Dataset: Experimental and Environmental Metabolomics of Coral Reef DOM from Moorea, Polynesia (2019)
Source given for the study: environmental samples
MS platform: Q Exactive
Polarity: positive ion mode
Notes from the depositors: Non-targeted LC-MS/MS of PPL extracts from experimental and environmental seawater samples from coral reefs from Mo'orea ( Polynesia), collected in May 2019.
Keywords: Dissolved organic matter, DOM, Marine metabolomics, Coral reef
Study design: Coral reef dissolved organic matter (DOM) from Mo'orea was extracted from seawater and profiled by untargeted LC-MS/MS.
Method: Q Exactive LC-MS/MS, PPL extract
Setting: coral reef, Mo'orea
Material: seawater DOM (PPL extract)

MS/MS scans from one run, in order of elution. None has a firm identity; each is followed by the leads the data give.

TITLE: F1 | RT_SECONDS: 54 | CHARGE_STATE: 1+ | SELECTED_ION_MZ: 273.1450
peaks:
[273.146, 100] "precursor"
[255.135, 4] "C12H19N2O4+ loss of H2O"
[255.100, 2]
[237.088, 1]
[229.134, 1]
[229.098, 2]
[227.139, 18] "C11H19N2O3+ loss of CH2O2"
[227.105, 1]
[215.046, 1]
[214.107, 3] "C10H16NO4+ loss of C2H5NO"
[213.126, 1]
[187.167, 3]
[166.087, 3] "C9H12NO2+"
[166.051, 2]
[152.071, 1] "C8H10NO2+"
[141.066, 1] "C6H9N2O2+"
[140.071, 1] "C7H10NO2+"
[128.107, 2] "C7H14NO+"
[126.055, 1] "C6H8NO2+"
[124.076, 2] "C7H10NO+"
[119.086, 1] "C9H11+"
[110.060, 1] "C6H8NO+"
[109.065, 2] "C7H9O+"
[99.044, 1] "C5H7O2+"
[98.060, 1] "C5H8NO+"
[95.049, 2] "C6H7O+"
[84.081, 3] "C5H10N+"
[83.049, 1] "C5H7O+"
Interpretation: Likely formula C12H20N2O5 ([M+H]+, ion C12H21N2O5+). This scan alone may not settle the call.
Chance of each structure for C12H20N2O5 [M+H]+: CCNC1=C(OC)C(=NCC(=O)O)CC(O)(CO)C1: 0.11 | other: 0.89

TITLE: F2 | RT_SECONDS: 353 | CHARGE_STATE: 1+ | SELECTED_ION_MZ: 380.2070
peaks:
[365.198, 21]
[365.160, 88]
[347.187, 43]
[347.149, 100]
[329.175, 34]
[329.138, 45]
[319.154, 49] "C18H23O5+ loss of C2H7NO"
[311.165, 13]
[311.128, 13]
[305.139, 18] "C17H21O5+ loss of C3H9NO"
[301.180, 23] "C19H25O3+ loss of CH5NO3"
[301.144, 58] "C18H21O4+ loss of C2H9NO2"
[287.128, 18] "C17H19O4+ loss of C3H11NO2"
[285.149, 13] "C18H21O3+ loss of C2H9NO3"
[283.169, 19] "C19H23O2+ loss of CH7NO4"
[283.133, 26] "C18H19O3+ loss of C2H11NO3"
[273.149, 21] "C17H21O3+"
[259.133, 17] "C16H19O3+"
[257.154, 18] "C17H21O2+"
[255.138, 22] "C17H19O2+"
[243.138, 13] "C16H19O2+"
[241.123, 18]
[229.122, 12] "C15H17O2+"
[213.128, 14] "C15H17O+"
[171.117, 13] "C13H15+"
[157.101, 12] "C12H13+"
[115.075, 12] "C6H11O2+"
[99.044, 32] "C5H7O2+"
Interpretation: Likely formula C20H26O6 ([M+NH4]+, ion C20H30NO6+).

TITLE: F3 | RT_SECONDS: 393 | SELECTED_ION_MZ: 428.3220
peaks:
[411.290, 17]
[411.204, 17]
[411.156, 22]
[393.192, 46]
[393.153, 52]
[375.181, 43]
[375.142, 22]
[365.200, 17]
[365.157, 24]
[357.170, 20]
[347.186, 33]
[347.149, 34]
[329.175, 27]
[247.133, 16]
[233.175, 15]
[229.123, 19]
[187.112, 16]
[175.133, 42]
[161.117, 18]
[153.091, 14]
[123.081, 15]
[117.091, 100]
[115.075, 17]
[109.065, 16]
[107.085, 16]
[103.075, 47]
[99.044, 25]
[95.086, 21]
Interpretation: Likely formula C20H42O8 ([M+NH4]+, ion C20H46NO8+).

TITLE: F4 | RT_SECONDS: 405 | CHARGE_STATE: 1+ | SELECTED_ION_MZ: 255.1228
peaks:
[237.149, 5]
[219.138, 5]
[213.076, 82] "C10H13O5+ loss of C3H6"
[195.102, 2]
[195.065, 8] "C10H11O4+ loss of C3H8O"
[177.128, 2]
[171.065, 12] "C8H11O4+ loss of C5H8O"
[163.075, 2]
[159.117, 3]
[153.055, 100] "C8H9O3+"
[149.096, 2]
[137.096, 2]
[135.117, 2]
[135.044, 3]
[133.101, 2]
[125.060, 5] "C7H9O2+"
[123.081, 2]
[121.101, 3]
[119.086, 2]
[111.081, 3]
[111.044, 4] "C6H7O2+"
[109.065, 3]
[107.086, 3]
[97.065, 2]
[95.086, 3]
[93.070, 3]
[83.049, 3]
[81.070, 3]
Interpretation: Likely formula C13H18O5 ([M+H]+, ion C13H19O5+).

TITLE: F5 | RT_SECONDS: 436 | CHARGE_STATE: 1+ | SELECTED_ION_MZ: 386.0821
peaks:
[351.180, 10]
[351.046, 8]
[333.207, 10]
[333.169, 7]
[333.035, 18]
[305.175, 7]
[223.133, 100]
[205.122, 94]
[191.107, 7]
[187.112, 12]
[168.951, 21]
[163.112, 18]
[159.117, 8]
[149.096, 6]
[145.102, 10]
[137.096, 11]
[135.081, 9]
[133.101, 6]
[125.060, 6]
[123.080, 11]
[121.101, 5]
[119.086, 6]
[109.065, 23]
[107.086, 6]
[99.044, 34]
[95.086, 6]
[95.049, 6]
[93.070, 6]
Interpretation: Small ions: 163.112 C11H15O+, 159.117 C12H15+, 149.096 C10H13O+, 145.102 C11H13+, 137.096 C9H13O+, 135.081 C9H11O+, 133.101 C10H13+, 125.060 C7H9O2+, 123.080 C8H11O+, 121.101 C9H13+, 119.086 C9H11+, 109.065 C7H9O+, 107.086 C8H11+, 99.044 C5H7O2+, 95.086 C7H11+, 95.049 C6H7O+, 93.070 C7H9+. Candidate ion formulas, none certain: C10H22NNaO11P+ (score 0.10, explains 80%). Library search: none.

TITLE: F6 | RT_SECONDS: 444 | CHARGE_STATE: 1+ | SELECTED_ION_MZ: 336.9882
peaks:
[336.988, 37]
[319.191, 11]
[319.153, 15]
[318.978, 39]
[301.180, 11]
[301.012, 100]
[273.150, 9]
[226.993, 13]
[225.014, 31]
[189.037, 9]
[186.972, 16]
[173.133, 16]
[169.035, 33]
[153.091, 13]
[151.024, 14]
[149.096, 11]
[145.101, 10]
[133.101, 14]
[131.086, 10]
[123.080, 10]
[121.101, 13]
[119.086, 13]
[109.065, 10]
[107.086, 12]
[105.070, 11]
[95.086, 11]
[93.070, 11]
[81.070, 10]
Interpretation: Mass differences fit H2O to 318.978, HCl to 301.012. Small ions: 133.101 C10H13+, 131.086 C10H11+, 123.080 C8H11O+, 121.101 C9H13+, 119.086 C9H11+, 109.065 C7H9O+, 107.086 C8H11+, 105.070 C8H9+, 95.086 C7H11+, 93.070 C7H9+, 81.070 C6H9+. No formula scored well. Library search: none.

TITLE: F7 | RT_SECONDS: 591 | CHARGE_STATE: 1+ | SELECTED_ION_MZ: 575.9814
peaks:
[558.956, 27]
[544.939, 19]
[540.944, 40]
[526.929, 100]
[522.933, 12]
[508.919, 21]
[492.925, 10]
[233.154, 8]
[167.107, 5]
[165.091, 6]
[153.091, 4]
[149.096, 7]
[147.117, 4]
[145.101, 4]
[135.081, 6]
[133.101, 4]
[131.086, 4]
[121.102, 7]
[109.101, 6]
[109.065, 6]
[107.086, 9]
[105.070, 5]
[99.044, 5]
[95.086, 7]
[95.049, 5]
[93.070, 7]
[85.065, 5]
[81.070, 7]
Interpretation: Mass differences fit NH3 to 558.956, CH5N to 544.939, H2O + NH3 to 540.944. Small ions: 167.107 C10H15O2+, 165.091 C10H13O2+, 149.096 C10H13O+, 135.081 C9H11O+, 109.101 C8H13+, 109.065 C7H9O+, 107.086 C8H11+, 105.070 C8H9+, 99.044 C5H7O2+, 95.086 C7H11+, 93.070 C7H9+, 85.065 C5H9O+, 81.070 C6H9+. No formula scored well. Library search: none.

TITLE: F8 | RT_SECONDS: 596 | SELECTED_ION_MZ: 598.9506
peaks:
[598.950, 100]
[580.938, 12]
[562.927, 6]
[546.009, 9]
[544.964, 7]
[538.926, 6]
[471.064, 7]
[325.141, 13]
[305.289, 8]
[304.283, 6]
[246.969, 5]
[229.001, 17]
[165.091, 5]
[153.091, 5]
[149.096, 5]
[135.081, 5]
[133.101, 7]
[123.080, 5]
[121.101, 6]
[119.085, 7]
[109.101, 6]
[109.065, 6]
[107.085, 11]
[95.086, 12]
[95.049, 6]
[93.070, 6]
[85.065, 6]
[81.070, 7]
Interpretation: Small ions: 149.096 C10H13O+, 135.081 C9H11O+, 133.101 C10H13+, 123.080 C8H11O+, 121.101 C9H13+, 119.085 C9H11+, 109.101 C8H13+, 109.065 C7H9O+, 107.085 C8H11+, 95.086 C7H11+, 95.049 C6H7O+, 93.070 C7H9+, 85.065 C5H9O+, 81.070 C6H9+. No formula scored well. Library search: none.
